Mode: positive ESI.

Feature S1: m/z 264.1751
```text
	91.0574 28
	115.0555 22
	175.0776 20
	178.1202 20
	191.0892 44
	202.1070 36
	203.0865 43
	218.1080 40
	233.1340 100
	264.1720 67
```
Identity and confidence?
No annotation. It comes off at 3.1 min.

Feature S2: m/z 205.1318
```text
	109.0993 5
	160.9747 6
	163.0143 5
	178.0975 6
	178.1206 39 (C9H17NNaO+ (HCN lost))
	181.1175 3
	185.8083 9
	205.1309 100 (C10H18N2NaO+ precursor)
```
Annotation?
Ion C10H18N2NaO+, likely [M+Na]+ of C10H18N2O; structure open. This ion alone may not settle the call. (p = 0.83). It comes off at 3.3 min.

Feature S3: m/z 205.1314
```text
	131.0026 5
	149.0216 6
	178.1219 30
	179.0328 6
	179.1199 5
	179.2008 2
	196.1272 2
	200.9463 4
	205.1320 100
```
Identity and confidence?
Composition C10H18N2NaO+; not identified further. A better scan would help confirm this. It comes off at 3.2 min.

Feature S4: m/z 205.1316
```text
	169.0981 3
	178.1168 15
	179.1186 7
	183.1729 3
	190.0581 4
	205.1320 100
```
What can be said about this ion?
Composition C10H18N2NaO+; not identified further. This ion alone may not settle the call. It comes off at 3.3 min.

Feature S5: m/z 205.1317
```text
	118.0619 2 (C6H9NNa+ (C4H9NO lost))
	134.9672 4
	178.1206 24 (C9H17NNaO+ (HCN lost))
	179.1171 2
	183.0528 2
	196.0310 1
	196.1309 8
	205.1321 100 (C10H18N2NaO+ precursor)
```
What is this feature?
Tentative composition C10H18N2NaO+. (p = 0.84). It comes off at 3.0 min.

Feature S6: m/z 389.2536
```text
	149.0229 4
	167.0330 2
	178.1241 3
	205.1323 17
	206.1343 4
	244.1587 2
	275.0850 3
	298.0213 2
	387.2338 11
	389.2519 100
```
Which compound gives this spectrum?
Unknown. It comes off at 3.1 min.

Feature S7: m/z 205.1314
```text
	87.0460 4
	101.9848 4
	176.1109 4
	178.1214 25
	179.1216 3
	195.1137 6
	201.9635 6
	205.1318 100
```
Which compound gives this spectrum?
Composition C10H18N2NaO+; not identified further. This ion alone may not settle the call. It comes off at 3.3 min.

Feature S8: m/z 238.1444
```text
	109.0647 2 (C7H9O+)
	136.1116 10 (C9H14N+)
	148.0745 4 (C9H10NO+ (C4H10O2 lost))
	178.1231 46 (C11H16NO+ (C2H4O2 lost))
	179.1237 6
	238.1442 100 (C13H20NO3+ precursor)
```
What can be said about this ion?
Ion C13H20NO3+, likely [M+H]+ of C13H19NO3; structure open. (p = 0.85). It comes off at 3.5 min.

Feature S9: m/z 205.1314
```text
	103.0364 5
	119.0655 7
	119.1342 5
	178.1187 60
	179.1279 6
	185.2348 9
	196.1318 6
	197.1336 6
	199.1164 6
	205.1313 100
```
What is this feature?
Composition C10H18N2NaO+; not identified further. A better scan would help confirm this. It comes off at 3.3 min.

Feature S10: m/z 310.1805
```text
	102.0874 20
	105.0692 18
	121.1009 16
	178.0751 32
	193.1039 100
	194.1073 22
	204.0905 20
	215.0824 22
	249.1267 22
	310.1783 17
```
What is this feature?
Tentative composition C20H24NO2+. Much of the strong signal is not assigned to this ion. It comes off at 3.1 min.

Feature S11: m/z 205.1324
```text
	87.0434 2
	114.9741 4
	143.0697 5
	157.0510 6
	178.1193 38 (C9H17NNaO+ (HCN lost))
	179.1170 5
	196.1243 4
	205.1299 100 (C10H18N2NaO+ precursor)
```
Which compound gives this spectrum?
Tentative composition C10H18N2NaO+. A better scan would help confirm this. (p = 0.78). It comes off at 3.3 min.

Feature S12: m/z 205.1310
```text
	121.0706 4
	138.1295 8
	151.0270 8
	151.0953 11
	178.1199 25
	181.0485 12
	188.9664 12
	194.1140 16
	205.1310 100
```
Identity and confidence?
Composition C10H18N2NaO+; not identified further. This ion alone may not settle the call. It comes off at 3.4 min.

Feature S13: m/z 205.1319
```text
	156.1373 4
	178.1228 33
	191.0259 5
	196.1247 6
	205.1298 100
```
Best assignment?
Tentative composition C10H18N2NaO+. This ion alone may not settle the call. It comes off at 3.3 min.

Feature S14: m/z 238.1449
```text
	95.0844 6 (C7H11+)
	110.0672 5
	125.0298 4
	136.1109 11 (C9H14N+)
	137.0947 5
	148.0762 14 (C9H10NO+ (C4H10O2 lost))
	163.0984 6 (C10H13NO+•)
	178.1221 38 (C11H16NO+ (C2H4O2 lost))
	209.1038 6 (C11H15NO3+•)
	238.1445 100 (C13H20NO3+ precursor)
```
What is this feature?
Ion C13H20NO3+, likely [M+H]+ of C13H19NO3; structure open. A better scan would help confirm this. (p = 0.77). It comes off at 3.6 min.

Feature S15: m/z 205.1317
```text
	138.1288 6
	178.1207 51 (C9H17NNaO+ (HCN lost))
	190.0656 10
	196.1356 7
	199.0608 7
	203.0171 5
	203.1134 9
	205.1316 100 (C10H18N2NaO+ precursor)
```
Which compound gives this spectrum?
Ion C10H18N2NaO+, likely [M+Na]+ of C10H18N2O; structure open. This ion alone may not settle the call. (p = 0.78). It comes off at 3.4 min.

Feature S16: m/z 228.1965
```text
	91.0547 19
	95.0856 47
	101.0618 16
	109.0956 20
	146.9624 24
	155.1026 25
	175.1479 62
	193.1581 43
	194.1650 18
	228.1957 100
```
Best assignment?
Tentative composition C13H26NO2+. It comes off at 3.5 min.

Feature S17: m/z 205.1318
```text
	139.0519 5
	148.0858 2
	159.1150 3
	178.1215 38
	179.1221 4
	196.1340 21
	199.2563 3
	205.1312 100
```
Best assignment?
Tentative composition C10H18N2NaO+. A better scan would help confirm this. It comes off at 3.2 min.

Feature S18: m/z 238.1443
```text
	136.1132 13
	148.0773 10
	162.0942 4
	178.1230 77 (C11H16NO+ (C2H4O2 lost))
	179.1255 6
	238.1439 100 (C13H20NO3+ precursor)
```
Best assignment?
Ion C13H20NO3+, likely [M+H]+ of C13H19NO3; structure open. A better scan would help confirm this. (p = 0.82). It comes off at 3.5 min.

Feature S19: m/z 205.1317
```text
	144.0261 3
	163.0304 4
	178.1202 19 (C9H17NNaO+ (HCN lost))
	179.1236 2
	180.1099 2
	196.1345 2
	197.1393 2
	205.1314 100 (C10H18N2NaO+ precursor)
```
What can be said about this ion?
Composition C10H18N2NaO+; not identified further. A better scan would help confirm this. (p = 0.93). It comes off at 3.1 min.

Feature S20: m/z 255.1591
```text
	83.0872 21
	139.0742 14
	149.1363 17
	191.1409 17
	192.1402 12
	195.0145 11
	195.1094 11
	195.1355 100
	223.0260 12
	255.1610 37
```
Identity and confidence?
Tentative composition C14H23O4+. Much of the strong signal is not assigned to this ion. It comes off at 3.5 min.

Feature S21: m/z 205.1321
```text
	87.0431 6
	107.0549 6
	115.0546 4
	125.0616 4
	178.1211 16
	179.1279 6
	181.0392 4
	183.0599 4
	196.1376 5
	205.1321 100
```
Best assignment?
Composition C10H18N2NaO+; not identified further. A better scan would help confirm this. It comes off at 3.2 min.

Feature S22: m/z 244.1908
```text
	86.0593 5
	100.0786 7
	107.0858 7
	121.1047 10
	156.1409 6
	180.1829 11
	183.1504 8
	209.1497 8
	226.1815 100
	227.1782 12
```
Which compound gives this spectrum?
Composition C13H26NO3+; not identified further. It comes off at 3.2 min.

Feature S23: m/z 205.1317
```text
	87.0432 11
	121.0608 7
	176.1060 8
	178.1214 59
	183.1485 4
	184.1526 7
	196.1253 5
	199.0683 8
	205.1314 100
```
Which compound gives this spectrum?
Composition C10H18N2NaO+; not identified further. This ion alone may not settle the call. It comes off at 3.4 min.

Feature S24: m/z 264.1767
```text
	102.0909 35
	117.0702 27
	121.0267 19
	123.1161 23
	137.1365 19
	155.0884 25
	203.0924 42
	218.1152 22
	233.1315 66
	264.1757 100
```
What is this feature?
Fragments with one fitting formula: 123.1161 C9H15+, 117.0702 C9H9+. It comes off at 3.1 min.

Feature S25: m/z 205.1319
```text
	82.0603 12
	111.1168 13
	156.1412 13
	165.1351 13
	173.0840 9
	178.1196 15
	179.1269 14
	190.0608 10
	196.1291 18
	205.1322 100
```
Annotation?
Composition C10H18N2NaO+; not identified further. This ion alone may not settle the call. It comes off at 3.4 min.

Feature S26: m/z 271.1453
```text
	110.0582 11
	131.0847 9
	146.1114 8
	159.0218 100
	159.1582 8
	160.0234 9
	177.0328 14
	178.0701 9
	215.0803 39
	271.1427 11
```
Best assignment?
Fragments with one fitting formula: 131.0847 C10H11+. It comes off at 3.6 min.

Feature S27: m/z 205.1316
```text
	114.0615 3
	125.0863 4
	129.9893 3
	178.1211 33 (C9H17NNaO+ (HCN lost))
	179.1218 12
	180.8925 2
	194.0448 3
	200.9804 3
	205.1313 100 (C10H18N2NaO+ precursor)
```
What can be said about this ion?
Composition C10H18N2NaO+; not identified further. A better scan would help confirm this. (p = 0.92). It comes off at 3.0 min.

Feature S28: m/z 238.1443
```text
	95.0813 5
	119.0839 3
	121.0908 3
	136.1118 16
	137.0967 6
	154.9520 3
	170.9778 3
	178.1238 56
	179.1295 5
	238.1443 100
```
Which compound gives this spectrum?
Composition C13H20NO3+; not identified further. A better scan would help confirm this. It comes off at 3.6 min.

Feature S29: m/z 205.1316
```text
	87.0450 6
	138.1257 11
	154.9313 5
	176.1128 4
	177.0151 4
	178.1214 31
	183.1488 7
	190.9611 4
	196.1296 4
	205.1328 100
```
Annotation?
Mass differences fit HCN to 178.1214. It comes off at 3.4 min.

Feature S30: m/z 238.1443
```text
	136.1095 5
	137.0940 4
	148.0768 5
	178.1230 48 (C11H16NO+ (C2H4O2 lost))
	179.1260 9
	238.1437 100 (C13H20NO3+ precursor)
```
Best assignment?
Ion C13H20NO3+, likely [M+H]+ of C13H19NO3; structure open. A better scan would help confirm this. (p = 0.83). It comes off at 3.5 min.

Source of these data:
Mass spectrometer: maXis
Run details: run type: blank
Title: AMG 500 09202016
MassIVE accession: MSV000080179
